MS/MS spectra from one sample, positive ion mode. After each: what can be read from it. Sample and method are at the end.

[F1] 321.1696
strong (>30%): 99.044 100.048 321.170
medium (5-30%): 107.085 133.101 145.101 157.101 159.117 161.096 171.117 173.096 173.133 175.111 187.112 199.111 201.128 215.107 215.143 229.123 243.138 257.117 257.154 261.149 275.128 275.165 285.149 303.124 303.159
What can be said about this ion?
Ion C18H25O5+, likely [M+H]+ of C18H24O5; structure open. Estimated probability 0.83. Retention 6.5 min.
Fragment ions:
321.170 precursor
303.159 C18H23O4+ loss of H2O
285.149 C18H21O3+ loss of 2 H2O
275.165 C17H23O3+ loss of CH2O2
275.128 C16H19O4+ loss of C2H6O
261.149 C16H21O3+ loss of C2H4O2
257.154 C17H21O2+ loss of CH2O2 + H2O
257.117 C16H17O3+ loss of C2H8O2
243.138 C16H19O2+ loss of C2H6O3
229.123 C15H17O2+ loss of C3H8O3
215.143 C15H19O+ loss of C3H6O4
215.107 C14H15O2+ loss of C4H10O3
201.128 C14H17O+ loss of C4H8O4
199.111 C14H15O+ loss of C4H10O4
187.112 C13H15O+ loss of C5H10O4
175.111 C12H15O+ loss of C6H10O4
173.133 C13H17+ loss of C5H8O5
173.096 C12H13O+ loss of C6H12O4
171.117 C13H15+ loss of C5H10O5
161.096 C11H13O+ loss of C7H12O4
159.117 C12H15+ loss of C6H10O5
157.101 C12H13+ loss of C6H12O5
145.101 C11H13+ loss of C7H12O5
133.101 C10H13+ loss of C8H12O5
107.085 C8H11+
99.044 C5H7O2+

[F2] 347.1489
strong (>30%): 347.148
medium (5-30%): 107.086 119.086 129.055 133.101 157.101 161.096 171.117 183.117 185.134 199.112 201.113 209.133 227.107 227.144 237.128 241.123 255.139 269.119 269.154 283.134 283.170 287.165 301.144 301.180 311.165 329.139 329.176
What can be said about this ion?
Ion C19H23O6+, likely [M+H]+ of C19H22O6; structure open. Estimated probability 0.75. Retention 6.6 min.
Candidates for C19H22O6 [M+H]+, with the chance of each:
Gibberellic acid, C=C1CC23CC1(O)CCC2C12C=CC(O)C(C)(C(=O)O1)C2C3C(=O)O: 16%
Ponalactone A, CC(C)C1OC(=O)C=C2C1=CC1OC(=O)C3(C)C(O)C4OC4C2(C)C13: 6%
not listed: 78%
Fragment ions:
347.148 precursor
329.139 C19H21O5+ loss of H2O
301.144 C18H21O4+ loss of CH2O2
283.134 C18H19O3+ loss of CH2O2 + H2O
269.154 C18H21O2+ loss of CH2O4
255.139 C17H19O2+ loss of C2H4O4
241.123 C16H17O2+ loss of C3H6O4
237.128 C17H17O+ loss of C2H6O5
227.144 C16H19O+ loss of C3H4O5
227.107 C15H15O2+ loss of C4H8O4
209.133 C16H17+ loss of C3H6O6
201.113 C10H17O4+ loss of C9H6O2
199.112 C14H15O+ loss of C5H8O5
185.134 C14H17+ loss of C5H6O6
183.117 C14H15+ loss of C5H8O6
171.117 C13H15+ loss of C6H8O6
161.096 C11H13O+ loss of C8H10O5
157.101 C12H13+ loss of C7H10O6
133.101 C10H13+
129.055 C6H9O3+
119.086 C9H11+
107.086 C8H11+

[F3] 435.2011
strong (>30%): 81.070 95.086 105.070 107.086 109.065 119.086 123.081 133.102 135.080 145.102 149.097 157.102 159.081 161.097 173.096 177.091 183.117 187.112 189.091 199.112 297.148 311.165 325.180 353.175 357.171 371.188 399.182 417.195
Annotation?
Best ion formula, uncertain: C23H31O8+. Estimated probability 0.74. Retention 6.6 min.
Fragment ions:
399.182 C23H27O6+ loss of 2 H2O
357.171 C21H25O5+ loss of C2H6O3
353.175 C22H25O4+ loss of CH6O4
325.180 C21H25O3+ loss of C2H6O5
311.165 C20H23O3+ loss of C3H8O5
297.148 C19H21O3+ loss of C4H10O5
199.112 C14H15O+
189.091 C12H13O2+
187.112 C13H15O+
183.117 C14H15+
177.091 C11H13O2+
173.096 C12H13O+
161.097 C11H13O+
159.081 C11H11O+
157.102 C12H13+
149.097 C10H13O+
145.102 C11H13+
135.080 C9H11O+
133.102 C10H13+
123.081 C8H11O+
119.086 C9H11+
109.065 C7H9O+
107.086 C8H11+
105.070 C8H9+
95.086 C7H11+
81.070 C6H9+

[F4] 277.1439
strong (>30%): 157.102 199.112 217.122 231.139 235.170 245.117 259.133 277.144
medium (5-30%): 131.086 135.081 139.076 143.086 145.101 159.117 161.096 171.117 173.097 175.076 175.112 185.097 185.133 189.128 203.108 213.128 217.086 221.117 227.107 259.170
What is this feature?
Ion formula C16H21O4+; adduct and structure open. Estimated probability 1.00. Retention 6.6 min.
Fragment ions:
277.144 precursor
259.133 C16H19O3+ loss of H2O
245.117 C15H17O3+ loss of CH4O
231.139 C15H19O2+ loss of CH2O2
227.107 C15H15O2+ loss of CH6O2
221.117 C13H17O3+ loss of C3H4O
217.122 C14H17O2+ loss of C2H4O2
217.086 C13H13O3+ loss of C3H8O
213.128 C15H17O+ loss of CH2O2 + H2O
203.108 C13H15O2+ loss of C3H6O2
199.112 C14H15O+ loss of C2H6O3
189.128 C13H17O+ loss of C3H4O3
185.133 C14H17+ loss of C2H4O4
185.097 C13H13O+ loss of C3H8O3
175.112 C12H15O+ loss of C4H6O3
175.076 C11H11O2+ loss of C5H10O2
173.097 C12H13O+ loss of C4H8O3
171.117 C13H15+ loss of C3H6O4
161.096 C11H13O+ loss of C5H8O3
159.117 C12H15+ loss of C4H6O4
157.102 C12H13+ loss of C4H8O4
145.101 C11H13+ loss of C5H8O4
143.086 C11H11+ loss of C5H10O4
139.076 C8H11O2+ loss of C8H10O2
135.081 C9H11O+ loss of C7H10O3
131.086 C10H11+ loss of C6H10O4

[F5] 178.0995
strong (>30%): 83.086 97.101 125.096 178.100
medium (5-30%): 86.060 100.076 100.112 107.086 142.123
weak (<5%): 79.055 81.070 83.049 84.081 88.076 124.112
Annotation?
[M+H]+ of C8H16ClNO; best candidate, uncertain: 8-chlorooctanamide, NC(=O)CCCCCCCCl. Class: Fatty Acyls. Estimated probability 0.64. Retention 6.6 min.
Candidates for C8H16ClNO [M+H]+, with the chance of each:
8-chlorooctanamide, NC(=O)CCCCCCCCl: 64%
not listed: 36%
Fragment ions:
178.100 precursor
142.123 C8H16NO+ loss of HCl
100.112 C6H14N+ loss of C2H3ClO
100.076 C5H10NO+ loss of C3H7Cl
97.101 C7H13+ loss of CH4ClNO
86.060 C4H8NO+ loss of C4H9Cl
83.086 C6H11+ loss of C2H6ClNO
81.070 C6H9+ loss of C2H8ClNO
79.055 C6H7+ loss of C2H10ClNO

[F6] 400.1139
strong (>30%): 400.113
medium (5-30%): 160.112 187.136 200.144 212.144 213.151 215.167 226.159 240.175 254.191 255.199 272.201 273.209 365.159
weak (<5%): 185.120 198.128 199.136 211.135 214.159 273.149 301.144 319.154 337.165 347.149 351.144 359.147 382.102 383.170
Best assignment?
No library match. No confident formula. Fragments with one fitting formula: 160.112 C11H14N+. Retention 6.7 min.

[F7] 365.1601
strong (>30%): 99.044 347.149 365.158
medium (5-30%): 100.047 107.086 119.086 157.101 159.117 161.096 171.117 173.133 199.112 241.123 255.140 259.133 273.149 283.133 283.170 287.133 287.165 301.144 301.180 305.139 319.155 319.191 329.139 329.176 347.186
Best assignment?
Ion C19H25O7+, likely [M+H]+ of C19H24O7; structure open. Estimated probability 0.86. Retention 6.7 min.
Fragment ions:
365.158 precursor
347.149 C19H23O6+ loss of H2O
329.139 C19H21O5+ loss of 2 H2O
319.155 C18H23O5+ loss of CH2O2
305.139 C17H21O5+ loss of C2H4O2
301.144 C18H21O4+ loss of CH2O2 + H2O
287.165 C18H23O3+ loss of CH2O4
283.133 C18H19O3+ loss of CH6O4
273.149 C17H21O3+ loss of C2H4O4
259.133 C16H19O3+ loss of C3H6O4
241.123 C16H17O2+ loss of C3H8O5
199.112 C14H15O+ loss of C5H10O6
173.133 C13H17+ loss of C6H8O7
171.117 C13H15+ loss of C6H10O7
161.096 C11H13O+
159.117 C12H15+
157.101 C12H13+
119.086 C9H11+
107.086 C8H11+
99.044 C5H7O2+

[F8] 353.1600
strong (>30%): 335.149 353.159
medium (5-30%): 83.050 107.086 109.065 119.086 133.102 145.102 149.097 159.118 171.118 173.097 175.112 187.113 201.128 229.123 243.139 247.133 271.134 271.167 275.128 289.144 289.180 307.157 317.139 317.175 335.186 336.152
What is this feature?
Ion C18H25O7+, likely [M+H]+ of C18H24O7; structure open. Estimated probability 0.85. Retention 6.8 min.
Candidates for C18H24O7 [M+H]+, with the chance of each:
CC1C(=O)OC2CC34C5CC(C(C)(C)C)C3C(O)OC4(C(=O)O5)C21O: 6%
CC1C2OC3=C(C(=O)OC3(C)O)C(=O)C1(C)C1CCCCC1(O)C2O: 4%
not listed: 90%
Fragment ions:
353.159 precursor
335.149 C18H23O6+ loss of H2O
317.139 C18H21O5+ loss of 2 H2O
289.144 C17H21O4+ loss of CH2O2 + H2O
275.128 C16H19O4+ loss of C2H6O3
247.133 C15H19O3+ loss of C3H6O4
243.139 C16H19O2+ loss of C2H6O5
229.123 C15H17O2+ loss of C3H8O5
201.128 C14H17O+ loss of C4H8O6
187.113 C13H15O+ loss of C5H10O6
175.112 C12H15O+ loss of C6H10O6
173.097 C12H13O+ loss of C6H12O6
171.118 C13H15+ loss of C5H10O7
159.118 C12H15+ loss of C6H10O7
149.097 C10H13O+
145.102 C11H13+
133.102 C10H13+
119.086 C9H11+
109.065 C7H9O+
107.086 C8H11+
83.050 C5H7O+

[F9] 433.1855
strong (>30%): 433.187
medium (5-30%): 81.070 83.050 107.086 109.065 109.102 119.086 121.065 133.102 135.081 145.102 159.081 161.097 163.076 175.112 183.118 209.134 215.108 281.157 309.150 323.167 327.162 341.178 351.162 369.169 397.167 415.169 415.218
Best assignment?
Best ion formula, uncertain: C23H29O8+. Estimated probability 0.84. Retention 6.8 min.
Fragment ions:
433.187 precursor
369.169 C22H25O5+ loss of CH2O2 + H2O
175.112 C12H15O+
163.076 C10H11O2+
161.097 C11H13O+
159.081 C11H11O+
145.102 C11H13+
135.081 C9H11O+
133.102 C10H13+
121.065 C8H9O+
119.086 C9H11+
109.102 C8H13+
109.065 C7H9O+
107.086 C8H11+
83.050 C5H7O+
81.070 C6H9+

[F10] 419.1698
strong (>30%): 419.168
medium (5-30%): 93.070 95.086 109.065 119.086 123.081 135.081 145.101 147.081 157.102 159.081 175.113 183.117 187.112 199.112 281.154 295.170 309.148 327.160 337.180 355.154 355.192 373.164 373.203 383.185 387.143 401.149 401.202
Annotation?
Best ion formula, uncertain: C22H27O8+. A better scan would help confirm this. Estimated probability 0.78. Retention 6.9 min.
Fragment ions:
419.168 precursor
387.143 C21H23O7+ loss of CH4O
373.164 C21H25O6+ loss of CH2O2
355.154 C21H23O5+ loss of CH2O2 + H2O
327.160 C20H23O4+ loss of C2H4O4
309.148 C20H21O3+ loss of C2H6O5
295.170 C20H23O2+ loss of C2H4O6
281.154 C19H21O2+ loss of C3H6O6
199.112 C14H15O+
187.112 C13H15O+
183.117 C14H15+
175.113 C12H15O+
159.081 C11H11O+
157.102 C12H13+
147.081 C10H11O+
145.101 C11H13+
135.081 C9H11O+
123.081 C8H11O+
119.086 C9H11+
109.065 C7H9O+
95.086 C7H11+
93.070 C7H9+

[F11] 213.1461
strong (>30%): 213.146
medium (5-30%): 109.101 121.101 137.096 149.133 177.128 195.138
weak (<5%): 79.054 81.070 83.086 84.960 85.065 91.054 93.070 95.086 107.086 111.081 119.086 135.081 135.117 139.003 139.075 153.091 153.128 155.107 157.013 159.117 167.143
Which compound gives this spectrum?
Best ion formula, uncertain: C10H22NaO3+. This ion alone may not settle the call. Retention 6.9 min.

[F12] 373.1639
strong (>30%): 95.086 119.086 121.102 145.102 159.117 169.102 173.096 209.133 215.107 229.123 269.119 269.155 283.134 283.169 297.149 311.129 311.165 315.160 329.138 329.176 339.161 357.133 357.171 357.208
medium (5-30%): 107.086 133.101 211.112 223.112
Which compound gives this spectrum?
Best ion formula, uncertain: C19H26NaO6+. This ion alone may not settle the call. Estimated probability 0.63. Retention 6.9 min.
Fragment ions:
315.160 C19H23O4+ loss of H3NaO2
297.149 C19H21O3+ loss of H5NaO3
229.123 C15H17O2+ loss of C4H9NaO4
223.112 C16H15O+ loss of C3H11NaO5
215.107 C14H15O2+ loss of C5H11NaO4
211.112 C15H15O+ loss of C4H11NaO5
209.133 C16H17+ loss of C3H9NaO6
173.096 C12H13O+
169.102 C13H13+
159.117 C12H15+
145.102 C11H13+
133.101 C10H13+
121.102 C9H13+
119.086 C9H11+
107.086 C8H11+
95.086 C7H11+

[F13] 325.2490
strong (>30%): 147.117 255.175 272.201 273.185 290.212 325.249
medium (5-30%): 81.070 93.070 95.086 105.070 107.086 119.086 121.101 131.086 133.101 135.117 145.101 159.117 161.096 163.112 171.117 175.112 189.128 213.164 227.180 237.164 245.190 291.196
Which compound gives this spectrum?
Best ion formula, uncertain: C18H33N2O3+. A better scan would help confirm this. Estimated probability 0.71. Retention 7.0 min.
Fragment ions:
325.249 precursor
290.212 C18H28NO2+ loss of H2O + NH3
272.201 C18H26NO+ loss of 2 H2O + NH3
245.190 C17H25O+ loss of CH8N2O2
227.180 C17H23+ loss of CH10N2O3
213.164 C16H21+ loss of C2H12N2O3
175.112 C12H15O+ loss of C6H18N2O2
171.117 C13H15+ loss of C5H18N2O3
163.112 C11H15O+ loss of C7H18N2O2
161.096 C11H13O+ loss of C7H20N2O2
159.117 C12H15+ loss of C6H18N2O3
147.117 C11H15+ loss of C7H18N2O3
145.101 C11H13+ loss of C7H20N2O3
135.117 C10H15+ loss of C8H18N2O3
133.101 C10H13+ loss of C8H20N2O3
131.086 C10H11+ loss of C8H22N2O3
121.101 C9H13+
119.086 C9H11+
107.086 C8H11+
105.070 C8H9+
95.086 C7H11+
93.070 C7H9+
81.070 C6H9+

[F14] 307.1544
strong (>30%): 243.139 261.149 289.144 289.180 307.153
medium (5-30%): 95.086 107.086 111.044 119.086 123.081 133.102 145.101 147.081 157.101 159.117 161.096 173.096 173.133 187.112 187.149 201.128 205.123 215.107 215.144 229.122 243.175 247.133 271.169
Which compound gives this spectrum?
Ion C17H23O5+, likely [M+H]+ of C17H22O5; structure open. Estimated probability 0.78. Retention 7.0 min.
Fragment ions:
307.153 precursor
289.144 C17H21O4+ loss of H2O
261.149 C16H21O3+ loss of CH2O2
247.133 C15H19O3+ loss of C2H4O2
243.139 C16H19O2+ loss of CH2O2 + H2O
229.122 C15H17O2+ loss of C2H6O3
215.144 C15H19O+ loss of C2H4O4
215.107 C14H15O2+ loss of C3H8O3
205.123 C13H17O2+ loss of C4H6O3
201.128 C14H17O+ loss of C3H6O4
187.149 C14H19+ loss of C3H4O5
187.112 C13H15O+ loss of C4H8O4
173.133 C13H17+ loss of C4H6O5
173.096 C12H13O+ loss of C5H10O4
161.096 C11H13O+ loss of C6H10O4
159.117 C12H15+ loss of C5H8O5
157.101 C12H13+ loss of C5H10O5
147.081 C10H11O+ loss of C7H12O4
145.101 C11H13+ loss of C6H10O5
133.102 C10H13+ loss of C7H10O5
123.081 C8H11O+ loss of C9H12O4
119.086 C9H11+ loss of C8H12O5
111.044 C6H7O2+ loss of C11H16O3
107.086 C8H11+
95.086 C7H11+

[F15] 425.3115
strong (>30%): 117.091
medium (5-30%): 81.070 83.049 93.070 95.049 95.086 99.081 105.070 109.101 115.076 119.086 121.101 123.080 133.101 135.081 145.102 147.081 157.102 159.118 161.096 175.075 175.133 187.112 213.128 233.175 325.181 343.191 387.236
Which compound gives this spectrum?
Likely PPG (7), CC(O)COC(C)COC(C)COC(C)COC(C)COC(C)COC(C)CO or a close isomer (C21H44O8, [M+H]+). Class: Organooxygen compounds. Estimated probability 0.79. Retention 7.1 min.
Candidates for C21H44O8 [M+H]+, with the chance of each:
PPG (7), CC(O)COC(C)COC(C)COC(C)COC(C)COC(C)COC(C)CO: 29%
CC(O)COCC(C)OCC(C)OCC(C)OCC(C)OCC(C)OCC(C)O: 5%
OCCCOCCCOCCCOCCCOCCCOCCCOCCCO: 4%
not listed: 62%
Fragment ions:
233.175 C12H25O4+ loss of C9H20O4
213.128 C15H17O+
187.112 C13H15O+
175.133 C9H19O3+
175.075 C11H11O2+
161.096 C11H13O+
159.118 C12H15+
157.102 C12H13+
147.081 C10H11O+
145.102 C11H13+
135.081 C9H11O+
133.101 C10H13+
123.080 C8H11O+
121.101 C9H13+
119.086 C9H11+
117.091 C6H13O2+
115.076 C6H11O2+
109.101 C8H13+
105.070 C8H9+
99.081 C6H11O+
95.086 C7H11+
95.049 C6H7O+
93.070 C7H9+
83.049 C5H7O+
81.070 C6H9+

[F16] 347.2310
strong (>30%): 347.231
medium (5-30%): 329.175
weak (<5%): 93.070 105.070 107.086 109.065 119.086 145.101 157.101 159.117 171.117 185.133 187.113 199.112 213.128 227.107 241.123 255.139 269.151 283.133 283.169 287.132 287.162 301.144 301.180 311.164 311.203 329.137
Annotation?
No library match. No confident formula. Fragments with one fitting formula: 157.101 C12H13+, 145.101 C11H13+, 119.086 C9H11+, 109.065 C7H9O+, 107.086 C8H11+, 105.070 C8H9+, 93.070 C7H9+. Retention 7.1 min.

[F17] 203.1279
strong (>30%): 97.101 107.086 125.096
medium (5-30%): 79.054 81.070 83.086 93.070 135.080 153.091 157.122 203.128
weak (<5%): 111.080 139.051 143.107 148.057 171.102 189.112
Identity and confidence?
Tentatively COC(=O)CCCCCCCC(=O)O or a related isomer (C10H18O4, [M+H]+). Estimated probability 0.52. Retention 7.1 min.
Candidates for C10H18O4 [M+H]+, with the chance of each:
COC(=O)CCCCCCCC(=O)O: 39%
Sebacic acid, O=C(O)CCCCCCCCC(=O)O: 9%
not listed: 52%
Fragment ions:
203.128 precursor
171.102 C9H15O3+ loss of CH4O
157.122 C9H17O2+ loss of CH2O2
153.091 C9H13O2+ loss of CH6O2
135.080 C9H11O+ loss of CH8O3
125.096 C8H13O+ loss of C2H6O3
107.086 C8H11+ loss of C2H8O4
97.101 C7H13+ loss of C3H6O4
93.070 C7H9+ loss of C3H10O4
83.086 C6H11+ loss of C4H8O4
81.070 C6H9+ loss of C4H10O4
79.054 C6H7+ loss of C4H12O4

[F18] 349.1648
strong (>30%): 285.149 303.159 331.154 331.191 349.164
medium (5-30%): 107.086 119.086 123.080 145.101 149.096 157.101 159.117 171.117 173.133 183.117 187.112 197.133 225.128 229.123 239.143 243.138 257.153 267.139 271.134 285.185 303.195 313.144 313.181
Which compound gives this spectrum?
Ion C19H25O6+, likely [M+H]+ of C19H24O6; structure open. Estimated probability 0.88. Retention 7.1 min.
Fragment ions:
349.164 precursor
331.154 C19H23O5+ loss of H2O
313.144 C19H21O4+ loss of 2 H2O
303.159 C18H23O4+ loss of CH2O2
285.149 C18H21O3+ loss of CH2O2 + H2O
267.139 C18H19O2+ loss of CH6O4
257.153 C17H21O2+ loss of C2H4O4
243.138 C16H19O2+ loss of C3H6O4
239.143 C17H19O+ loss of C2H6O5
229.123 C15H17O2+ loss of C4H8O4
225.128 C16H17O+ loss of C3H8O5
197.133 C15H17+ loss of C4H8O6
187.112 C13H15O+ loss of C6H10O5
183.117 C14H15+ loss of C5H10O6
173.133 C13H17+ loss of C6H8O6
171.117 C13H15+ loss of C6H10O6
159.117 C12H15+ loss of C7H10O6
157.101 C12H13+ loss of C7H12O6
149.096 C10H13O+
145.101 C11H13+
123.080 C8H11O+
119.086 C9H11+
107.086 C8H11+

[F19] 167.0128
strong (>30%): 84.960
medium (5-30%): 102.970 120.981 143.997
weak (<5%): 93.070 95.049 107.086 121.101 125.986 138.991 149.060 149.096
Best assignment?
Reads as inorganic or metal-containing ion. Estimated probability 0.80. Retention 7.2 min.

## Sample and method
Source given for the study: environmental samples
Mass spectrometer: Q Exactive
Extract: solid phase extraction (PPL), methanol
Material: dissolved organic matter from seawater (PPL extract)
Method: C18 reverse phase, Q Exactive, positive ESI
Project: Lab ETNP 2017 and 2018
